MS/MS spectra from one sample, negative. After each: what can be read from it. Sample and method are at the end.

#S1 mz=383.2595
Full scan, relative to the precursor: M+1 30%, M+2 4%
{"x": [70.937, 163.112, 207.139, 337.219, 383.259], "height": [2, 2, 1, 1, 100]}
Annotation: Best ion formula, uncertain: C25H35O3-. Retention 25.1 min. CE 21.5.

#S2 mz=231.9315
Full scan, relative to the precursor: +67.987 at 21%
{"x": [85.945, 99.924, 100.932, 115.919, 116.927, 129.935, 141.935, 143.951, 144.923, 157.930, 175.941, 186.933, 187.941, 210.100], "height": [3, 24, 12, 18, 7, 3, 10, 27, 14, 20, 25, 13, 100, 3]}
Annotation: Reads as inorganic or metal-containing ion. Retention 25.1 min. CE 21.5.

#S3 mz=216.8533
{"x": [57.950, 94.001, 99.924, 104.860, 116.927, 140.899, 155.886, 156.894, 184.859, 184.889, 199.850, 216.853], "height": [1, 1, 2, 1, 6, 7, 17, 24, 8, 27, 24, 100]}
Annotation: Reads as inorganic or metal-containing ion. The spectrum may be mixed. Retention 25.1 min. CE 21.5.

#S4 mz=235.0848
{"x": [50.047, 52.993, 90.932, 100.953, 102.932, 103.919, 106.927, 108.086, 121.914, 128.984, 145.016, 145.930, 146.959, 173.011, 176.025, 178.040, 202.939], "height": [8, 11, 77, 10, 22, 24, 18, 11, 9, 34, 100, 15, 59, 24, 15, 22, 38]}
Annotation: Reads as inorganic or metal-containing ion. This scan alone may not settle the call. Retention 25.1 min. CE 21.5.

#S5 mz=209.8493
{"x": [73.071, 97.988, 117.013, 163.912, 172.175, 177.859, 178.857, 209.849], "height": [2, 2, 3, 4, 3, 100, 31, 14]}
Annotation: Reads as inorganic or metal-containing ion. This scan alone may not settle the call. Retention 25.1 min. CE 21.5.

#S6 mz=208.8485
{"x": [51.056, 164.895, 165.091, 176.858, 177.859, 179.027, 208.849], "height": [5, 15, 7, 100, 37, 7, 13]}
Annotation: Reads as inorganic or metal-containing ion. Retention 25.2 min. CE 21.5.

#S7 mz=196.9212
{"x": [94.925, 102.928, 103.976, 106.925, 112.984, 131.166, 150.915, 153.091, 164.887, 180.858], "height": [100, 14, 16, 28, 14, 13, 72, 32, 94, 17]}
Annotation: Reads as inorganic or metal-containing ion. The spectrum may be mixed. Retention 25.2 min. CE 21.5.

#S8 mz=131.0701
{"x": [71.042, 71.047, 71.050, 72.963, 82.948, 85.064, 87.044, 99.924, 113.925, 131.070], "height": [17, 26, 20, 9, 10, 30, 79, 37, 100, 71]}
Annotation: Mass differences fit CH2O2 to 85.064. The spectrum may be mixed. Retention 25.2 min. CE 21.5.

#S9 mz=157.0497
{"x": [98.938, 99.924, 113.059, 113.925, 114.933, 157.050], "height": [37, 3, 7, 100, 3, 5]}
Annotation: Reads as inorganic or metal-containing ion. The spectrum may be mixed. Retention 25.2 min. CE 21.5.

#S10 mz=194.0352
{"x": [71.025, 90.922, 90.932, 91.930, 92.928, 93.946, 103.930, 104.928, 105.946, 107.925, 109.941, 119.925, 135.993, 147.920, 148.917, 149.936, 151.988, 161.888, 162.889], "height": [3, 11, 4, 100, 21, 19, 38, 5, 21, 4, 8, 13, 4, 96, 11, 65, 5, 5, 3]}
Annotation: Reads as inorganic or metal-containing ion. The spectrum may be mixed. Retention 25.2 min. CE 21.5.

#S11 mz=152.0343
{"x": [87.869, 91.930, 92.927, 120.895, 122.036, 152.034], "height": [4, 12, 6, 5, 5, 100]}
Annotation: Reads as inorganic or metal-containing ion. This scan alone may not settle the call. Retention 25.2 min. CE 21.5.

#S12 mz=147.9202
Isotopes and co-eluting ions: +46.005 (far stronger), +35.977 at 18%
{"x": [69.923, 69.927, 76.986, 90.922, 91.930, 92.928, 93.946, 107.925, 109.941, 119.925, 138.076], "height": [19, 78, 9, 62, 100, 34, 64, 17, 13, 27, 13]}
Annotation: Reads as inorganic or metal-containing ion. Retention 25.3 min. CE 21.5.

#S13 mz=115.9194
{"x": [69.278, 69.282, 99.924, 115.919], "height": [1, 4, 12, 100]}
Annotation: Reads as inorganic or metal-containing ion. This scan alone may not settle the call. Retention 25.3 min. CE 21.5.

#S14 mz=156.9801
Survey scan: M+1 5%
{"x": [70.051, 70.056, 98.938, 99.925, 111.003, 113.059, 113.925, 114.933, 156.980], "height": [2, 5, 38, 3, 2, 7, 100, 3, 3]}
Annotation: Reads as inorganic or metal-containing ion. Retention 25.3 min. CE 21.5.

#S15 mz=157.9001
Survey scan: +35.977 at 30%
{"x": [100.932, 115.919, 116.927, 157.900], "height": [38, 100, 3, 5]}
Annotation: Reads as inorganic or metal-containing ion. Retention 25.3 min. CE 21.5.

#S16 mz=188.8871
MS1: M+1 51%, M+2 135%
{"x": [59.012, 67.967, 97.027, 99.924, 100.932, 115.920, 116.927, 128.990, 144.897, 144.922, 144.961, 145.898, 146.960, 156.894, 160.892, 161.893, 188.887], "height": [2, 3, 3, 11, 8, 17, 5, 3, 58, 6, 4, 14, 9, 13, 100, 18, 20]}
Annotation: Reads as inorganic or metal-containing ion. Retention 25.3 min. CE 21.5.

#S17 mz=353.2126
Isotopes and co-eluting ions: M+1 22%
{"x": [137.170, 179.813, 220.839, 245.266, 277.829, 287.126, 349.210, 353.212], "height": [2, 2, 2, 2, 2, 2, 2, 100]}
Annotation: Best ion formula, uncertain: C23H29O3-. This scan alone may not settle the call. Retention 25.3 min. CE 21.5.

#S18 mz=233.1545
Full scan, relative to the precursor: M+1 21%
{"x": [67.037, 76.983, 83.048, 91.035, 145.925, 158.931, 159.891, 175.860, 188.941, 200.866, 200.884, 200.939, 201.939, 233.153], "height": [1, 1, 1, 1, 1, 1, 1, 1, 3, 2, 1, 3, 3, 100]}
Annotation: Reads as inorganic or metal-containing ion. This scan alone may not settle the call. Retention 25.4 min. CE 21.5.

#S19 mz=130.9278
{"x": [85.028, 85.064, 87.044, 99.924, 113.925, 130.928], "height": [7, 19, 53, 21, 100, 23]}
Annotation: Reads as inorganic or metal-containing ion. The spectrum may be mixed. Retention 25.4 min. CE 21.5.

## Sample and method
Source: Solanum lycopersicum
Instrument: Thermo Q Exactive Plus Orbitrap
Preparation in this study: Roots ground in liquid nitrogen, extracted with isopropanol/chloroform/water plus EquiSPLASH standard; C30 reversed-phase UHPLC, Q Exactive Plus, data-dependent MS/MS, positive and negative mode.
This injection: extract: isopropanol/chloroform/methanol lipid extraction; material: roots; method: C30 reversed phase, negative mode; strain: Moneymaker; treatment: control (no waterlogging)
Data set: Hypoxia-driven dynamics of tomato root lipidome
